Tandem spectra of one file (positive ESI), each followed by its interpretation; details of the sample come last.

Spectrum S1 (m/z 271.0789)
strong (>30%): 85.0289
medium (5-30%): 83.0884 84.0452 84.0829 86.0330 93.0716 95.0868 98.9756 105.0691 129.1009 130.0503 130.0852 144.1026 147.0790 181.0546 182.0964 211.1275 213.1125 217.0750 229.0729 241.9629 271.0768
Likely formula C10H16O7 ([M+Na]+, ion C10H16NaO7+). Another ion of the same compound would help confirm this. Estimated probability 0.87. RT = 185 s.
Fragment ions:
  85.0289: C4H5O2+
  105.0691: C8H9+
  147.0790: C8H12NaO+
  271.0768: C10H16NaO7+ (precursor)

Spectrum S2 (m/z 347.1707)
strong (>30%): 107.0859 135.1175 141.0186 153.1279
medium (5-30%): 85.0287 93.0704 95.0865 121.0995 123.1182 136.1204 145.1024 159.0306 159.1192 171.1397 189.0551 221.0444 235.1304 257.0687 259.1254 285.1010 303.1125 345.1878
Likely formula C16H26O8 ([M+H]+, ion C16H27O8+). Estimated probability 0.80. RT = 215 s.
Fragment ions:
  85.0287: C4H5O2+
  93.0704: C7H9+
  95.0865: C7H11+
  107.0859: C8H11+
  135.1175: C10H15+
  141.0186: C6H5O4+
  153.1279: C10H17O+
  189.0551: C11H9O3+

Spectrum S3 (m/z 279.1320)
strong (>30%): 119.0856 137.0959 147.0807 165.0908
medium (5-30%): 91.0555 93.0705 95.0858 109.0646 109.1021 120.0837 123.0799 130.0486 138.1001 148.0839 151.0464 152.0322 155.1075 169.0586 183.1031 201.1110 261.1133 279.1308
Likely formula C12H20N2O4 ([M+Na]+, ion C12H20N2NaO4+). Likely class: Carboxylic acids and derivatives. A better scan would help confirm this. Estimated probability 0.83. RT = 179 s.
Chance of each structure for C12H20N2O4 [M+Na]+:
  5-amino-2-(hept-2-enoylamino)-5-oxopentanoic acid, CCCCC=CC(=O)NC(CCC(N)=O)C(=O)O (in silico): 10%
  N(2)-[(2E)-3-methylhex-2-enoyl]-glutamine, CCCC(C)=CC(=O)NC(CCC(N)=O)C(=O)O: 3%
  other: 87%
Fragment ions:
  93.0705: C7H9+
  95.0858: C7H11+
  109.0646: C7H9O+
  109.1021: C8H13+
  119.0856: C9H11+
  123.0799: C8H11O+
  137.0959: C9H13O+
  147.0807: C10H11O+
  152.0322: C5H7NNaO3+
  155.1075: C9H15O2+
  165.0908: C10H13O2+
  169.0586: C5H10N2NaO3+
  201.1110: C8H18NaO4+
  279.1308: C12H20N2NaO4+ (precursor)

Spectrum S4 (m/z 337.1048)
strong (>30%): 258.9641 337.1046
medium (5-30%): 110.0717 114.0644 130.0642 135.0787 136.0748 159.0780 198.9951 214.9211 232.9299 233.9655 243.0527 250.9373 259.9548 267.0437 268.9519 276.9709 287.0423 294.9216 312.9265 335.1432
No confident match or formula. RT = 190 s

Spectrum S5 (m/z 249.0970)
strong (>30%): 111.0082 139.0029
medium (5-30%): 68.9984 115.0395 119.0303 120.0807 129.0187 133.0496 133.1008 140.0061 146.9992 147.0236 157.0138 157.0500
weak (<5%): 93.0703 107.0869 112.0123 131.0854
Likely formula C10H16O7 ([M+H]+, ion C10H17O7+). RT = 183 s

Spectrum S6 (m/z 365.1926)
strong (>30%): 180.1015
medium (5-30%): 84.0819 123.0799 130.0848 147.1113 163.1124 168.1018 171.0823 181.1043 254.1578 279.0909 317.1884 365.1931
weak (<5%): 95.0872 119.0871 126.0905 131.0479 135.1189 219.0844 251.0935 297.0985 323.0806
Likely formula C16H32N2O3S2 ([M+H]+, ion C16H33N2O3S2+). A better scan would help confirm this. Estimated probability 0.72. RT = 230 s.
Chance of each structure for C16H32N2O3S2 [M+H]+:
  CSCCC(CCCCC(=O)NCCCCC(N)C(=O)O)SC (in silico): 13%
  other: 87%
Fragment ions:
  123.0799: C8H11O+
  126.0905: C7H12NO+
  163.1124: C11H15O+
  168.1018: C9H14NO2+
  180.1015: C10H14NO2+
  251.0935: C14H19S2+
  254.1578: C14H24NOS+
  317.1884: C15H29N2O3S+
  365.1931: C16H33N2O3S2+ (precursor)

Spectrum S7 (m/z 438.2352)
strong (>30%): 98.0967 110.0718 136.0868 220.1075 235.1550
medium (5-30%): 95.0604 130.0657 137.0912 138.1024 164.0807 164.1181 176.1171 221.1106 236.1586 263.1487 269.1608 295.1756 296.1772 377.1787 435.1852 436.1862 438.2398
Losses from the precursor: C8H13NO5 to 235.1550. By mass alone: 164.1181 C9H14N3+, 138.1024 C7H12N3+, 136.0868 C7H10N3+, 130.0657 C9H8N+, 98.0967 C6H12N+, 95.0604 C5H7N2+. RT = 180 s

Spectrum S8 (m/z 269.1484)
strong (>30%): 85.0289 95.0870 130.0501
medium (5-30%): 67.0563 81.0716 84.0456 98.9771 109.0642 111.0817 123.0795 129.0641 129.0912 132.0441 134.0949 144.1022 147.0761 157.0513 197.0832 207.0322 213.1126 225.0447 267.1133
Likely formula C13H20N2O4 ([M+H]+, ion C13H21N2O4+). Estimated probability 0.75. RT = 191 s.
Fragment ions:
  85.0289: C4H5O2+
  109.0642: C7H9O+
  129.0912: C7H13O2+
  130.0501: C5H8NO3+
  132.0441: C8H6NO+
  144.1022: C7H14NO2+
  147.0761: C5H11N2O3+
  213.1126: C11H17O4+

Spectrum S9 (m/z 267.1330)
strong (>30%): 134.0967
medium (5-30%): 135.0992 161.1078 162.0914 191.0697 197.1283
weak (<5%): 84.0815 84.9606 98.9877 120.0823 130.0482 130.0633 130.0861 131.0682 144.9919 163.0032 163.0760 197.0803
Likely formula C13H18N2O4 ([M+H]+, ion C13H19N2O4+). A better scan would help confirm this. Estimated probability 0.80. RT = 196 s.
Chance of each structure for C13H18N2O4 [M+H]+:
  CC(=O)NC(CCCCn1cccc1C=O)C(=O)O (in silico): 16%
  other: 84%
Fragment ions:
  84.0815: C5H10N+
  134.0967: C9H12N+
  161.1078: C10H13N2+
  162.0914: C10H12NO+
  163.0760: C10H11O2+
  191.0697: C11H11O3+
  197.1283: C10H17N2O2+

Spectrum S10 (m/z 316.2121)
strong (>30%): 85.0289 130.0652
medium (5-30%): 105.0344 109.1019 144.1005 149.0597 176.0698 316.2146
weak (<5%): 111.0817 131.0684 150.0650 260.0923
Tentatively the lipid CAR 9:1;O (C16H29NO5, [M+H]+). Estimated probability 0.57. RT = 174 s.
Fragment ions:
  85.0289: C4H5O2+
  105.0344: C7H5O+
  109.1019: C8H13+
  130.0652: C9H8N+
  149.0597: C9H9O2+
  316.2146: C16H30NO5+ (precursor)

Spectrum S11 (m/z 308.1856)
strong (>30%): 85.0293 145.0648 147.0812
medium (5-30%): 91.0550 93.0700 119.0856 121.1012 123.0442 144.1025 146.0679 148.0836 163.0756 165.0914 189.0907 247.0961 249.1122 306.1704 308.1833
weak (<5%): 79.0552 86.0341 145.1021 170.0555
Tentatively the lipid CAR 10:4 (C17H25NO4, [M+H]+). Estimated probability 0.51. RT = 225 s.
Fragment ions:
  79.0552: C6H7+
  85.0293: C4H5O2+
  91.0550: C7H7+
  93.0700: C7H9+
  119.0856: C9H11+
  121.1012: C9H13+
  123.0442: C7H7O2+
  144.1025: C7H14NO2+
  145.0648: C10H9O+
  147.0812: C10H11O+
  163.0756: C10H11O2+
  165.0914: C10H13O2+
  189.0907: C12H13O2+
  249.1122: C14H17O4+
  308.1833: C17H26NO4+ (precursor)

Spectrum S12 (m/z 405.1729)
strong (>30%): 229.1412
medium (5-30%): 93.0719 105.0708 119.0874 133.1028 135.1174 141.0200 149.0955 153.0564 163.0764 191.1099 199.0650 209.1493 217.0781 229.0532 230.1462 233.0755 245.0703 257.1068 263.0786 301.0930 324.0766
Losses from the precursor: C6H8O6 to 229.1412. By mass alone: 135.1174 C10H15+, 105.0708 C8H9+. RT = 186 s

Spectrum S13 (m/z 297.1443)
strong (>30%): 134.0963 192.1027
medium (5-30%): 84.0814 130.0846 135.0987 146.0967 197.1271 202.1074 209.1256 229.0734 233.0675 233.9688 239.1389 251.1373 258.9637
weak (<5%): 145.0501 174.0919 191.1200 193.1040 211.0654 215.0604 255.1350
Likely formula C14H20N2O5 ([M+H]+, ion C14H21N2O5+). Likely class: Carboxylic acids and derivatives. A better scan would help confirm this. Estimated probability 0.92. RT = 183 s.
Chance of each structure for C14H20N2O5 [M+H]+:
  CC(=O)NC(CCCCn1cccc1C(=O)CO)C(=O)O (in silico): 10%
  CC(=O)NC(CCCCn1c(C=O)ccc1CO)C(=O)O (in silico): 3%
  other: 87%
Fragment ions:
  84.0814: C5H10N+
  134.0963: C9H12N+
  145.0501: C6H9O4+
  146.0967: C10H12N+
  174.0919: C11H12NO+
  192.1027: C11H14NO2+
  202.1074: C9H16NO4+
  239.1389: C12H19N2O3+
  255.1350: C12H19N2O4+

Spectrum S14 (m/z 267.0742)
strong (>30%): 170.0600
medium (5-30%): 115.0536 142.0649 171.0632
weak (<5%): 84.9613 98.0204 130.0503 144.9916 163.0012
Best ion formula, uncertain: C13H12N2NaO3+. Estimated probability 0.78. RT = 202 s.
Chance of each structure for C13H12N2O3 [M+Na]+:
  2-[3-(1H-indol-2-yl)prop-2-enoylamino]acetic acid, O=C(O)CNC(=O)C=Cc1cc2ccccc2[nH]1: 15%
  Indolyl-3-acryloylglycine, O=C(O)CNC(=O)C=Cc1c[nH]c2ccccc12: 5%
  other: 80%
Fragment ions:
  115.0536: C9H7+
  142.0649: C10H8N+
  170.0600: C11H8NO+

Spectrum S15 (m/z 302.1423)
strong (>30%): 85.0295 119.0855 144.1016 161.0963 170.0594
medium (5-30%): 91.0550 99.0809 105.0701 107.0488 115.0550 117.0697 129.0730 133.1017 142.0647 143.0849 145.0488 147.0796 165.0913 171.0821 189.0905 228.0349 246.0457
Best ion formula, uncertain: C14H24NO4S+. Estimated probability 0.50. RT = 201 s.
Fragment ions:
  91.0550: C7H7+
  99.0809: C6H11O+
  105.0701: C8H9+
  107.0488: C7H7O+
  115.0550: C9H7+
  117.0697: C9H9+
  119.0855: C9H11+
  129.0730: C7H13S+
  133.1017: C10H13+
  143.0849: C11H11+
  145.0488: C6H9O4+
  147.0796: C10H11O+
  161.0963: C11H13O+
  165.0913: C10H13O2+
  170.0594: C11H8NO+
  189.0905: C12H13O2+

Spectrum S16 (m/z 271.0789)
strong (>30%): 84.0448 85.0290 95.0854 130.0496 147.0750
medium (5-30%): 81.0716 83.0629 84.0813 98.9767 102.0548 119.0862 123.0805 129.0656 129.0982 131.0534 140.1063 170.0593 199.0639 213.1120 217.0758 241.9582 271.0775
By mass alone: 130.0496 C5H8NO3+, 129.0656 C5H9N2O2+, 119.0862 C9H11+, 102.0548 C4H8NO2+, 85.0290 C4H5O2+, 84.0813 C5H10N+, 84.0448 C4H6NO+. RT = 187 s

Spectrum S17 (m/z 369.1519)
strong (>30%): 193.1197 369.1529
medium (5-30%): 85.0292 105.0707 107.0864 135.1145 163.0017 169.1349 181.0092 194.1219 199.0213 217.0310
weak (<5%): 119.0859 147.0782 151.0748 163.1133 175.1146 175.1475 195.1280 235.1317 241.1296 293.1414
Likely formula C16H26O8 ([M+Na]+, ion C16H26NaO8+). Estimated probability 0.89. RT = 214 s.
Fragment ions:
  85.0292: C4H5O2+
  105.0707: C8H9+
  107.0864: C8H11+
  119.0859: C9H11+
  147.0782: C8H12NaO+
  151.0748: C9H11O2+
  193.1197: C10H18NaO2+
  199.0213: C6H8NaO6+
  217.0310: C6H10NaO7+
  369.1529: C16H26NaO8+ (precursor)

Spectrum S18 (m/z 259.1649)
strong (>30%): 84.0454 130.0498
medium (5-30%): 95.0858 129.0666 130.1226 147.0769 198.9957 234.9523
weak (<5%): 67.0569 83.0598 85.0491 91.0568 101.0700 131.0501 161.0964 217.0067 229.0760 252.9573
Tentatively 4-methylhexanoylglutamine, CCC(C)CCC(=O)NC(CCC(N)=O)C(=O)O or a related isomer (C12H22N2O4, [M+H]+). Likely class: Carboxylic acids and derivatives. Estimated probability 0.52. RT = 194 s.
Chance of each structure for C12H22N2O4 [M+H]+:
  Gln-C7:0, CCCCCCC(=O)NC(CCC(N)=O)C(=O)O: 30%
  4-methylhexanoylglutamine, CCC(C)CCC(=O)NC(CCC(N)=O)C(=O)O: 14%
  CC(C)CCCC(=O)NC(CCC(N)=O)C(=O)O (in silico): 4%
  other: 52%
Fragment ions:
  83.0598: C4H7N2+
  84.0454: C4H6NO+
  95.0858: C7H11+
  129.0666: C5H9N2O2+
  130.0498: C5H8NO3+
  130.1226: C7H16NO+
  147.0769: C5H11N2O3+

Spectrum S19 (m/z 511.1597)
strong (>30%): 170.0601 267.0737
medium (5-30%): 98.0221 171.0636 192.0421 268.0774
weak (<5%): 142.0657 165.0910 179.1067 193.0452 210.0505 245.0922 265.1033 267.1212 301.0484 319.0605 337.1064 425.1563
Best ion formula, uncertain: C26H24N4NaO6+. Estimated probability 0.81. RT = 202 s.
Fragment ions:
  170.0601: C11H8NO+
  192.0421: C11H7NNaO+

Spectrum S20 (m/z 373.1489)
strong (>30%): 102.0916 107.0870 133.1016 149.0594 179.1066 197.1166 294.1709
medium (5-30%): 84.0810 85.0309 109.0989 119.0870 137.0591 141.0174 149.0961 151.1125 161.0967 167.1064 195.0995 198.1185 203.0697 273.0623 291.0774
Losses from the precursor: C6H8O6 to 197.1166. By mass alone: 151.1125 C10H15O+, 133.1016 C10H13+, 102.0916 C5H12NO+, 84.0810 C5H10N+. RT = 184 s

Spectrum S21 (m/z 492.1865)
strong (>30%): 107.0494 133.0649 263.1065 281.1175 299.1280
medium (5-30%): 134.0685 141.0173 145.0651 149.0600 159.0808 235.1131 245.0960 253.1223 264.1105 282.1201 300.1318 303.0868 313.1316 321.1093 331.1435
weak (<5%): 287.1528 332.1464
Tentatively Enterolactone 3''-glucuronide, O=C1OCC(Cc2cccc(OC3OC(C(=O)O)C(O)C(O)C3O)c2)C1Cc1cccc(O)c1 or a related isomer (C24H26O10, [M+NH4]+). Likely class: Lignan glycosides. Estimated probability 0.51. RT = 224 s.
Chance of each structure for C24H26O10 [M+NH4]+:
  Enterolactone 3''-glucuronide, O=C1OCC(Cc2cccc(OC3OC(C(=O)O)C(O)C(O)C3O)c2)C1Cc1cccc(O)c1: 26%
  Enterolactone 3'-glucuronide, O=C1OCC(Cc2cccc(O)c2)C1Cc1cccc(OC2OC(C(=O)O)C(O)C(O)C2O)c1: 24%
  other: 50%
Fragment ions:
  107.0494: C7H7O+
  133.0649: C9H9O+
  145.0651: C10H9O+
  149.0600: C9H9O2+
  159.0808: C11H11O+
  235.1131: C17H15O+
  245.0960: C18H13O+
  253.1223: C17H17O2+
  263.1065: C18H15O2+
  281.1175: C18H17O3+
  299.1280: C18H19O4+
  303.0868: C16H15O6+
  313.1316: C18H19NO4+•

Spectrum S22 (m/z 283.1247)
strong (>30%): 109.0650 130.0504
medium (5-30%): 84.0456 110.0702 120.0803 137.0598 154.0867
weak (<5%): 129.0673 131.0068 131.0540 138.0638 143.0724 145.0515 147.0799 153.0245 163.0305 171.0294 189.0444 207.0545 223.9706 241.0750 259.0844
By mass alone: 154.0867 C8H12NO2+, 120.0803 C8H10N+, 109.0650 C7H9O+. RT = 174 s

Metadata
Source: Homo sapiens
MS platform: impact
Study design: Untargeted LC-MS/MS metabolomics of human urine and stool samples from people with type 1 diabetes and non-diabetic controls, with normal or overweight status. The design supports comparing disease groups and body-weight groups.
Sample: material: Urine; clinical group: non-type 1 diabetes; method: C18 RP-UHPLC, positive mode, Bruker Maxis Impact
Study: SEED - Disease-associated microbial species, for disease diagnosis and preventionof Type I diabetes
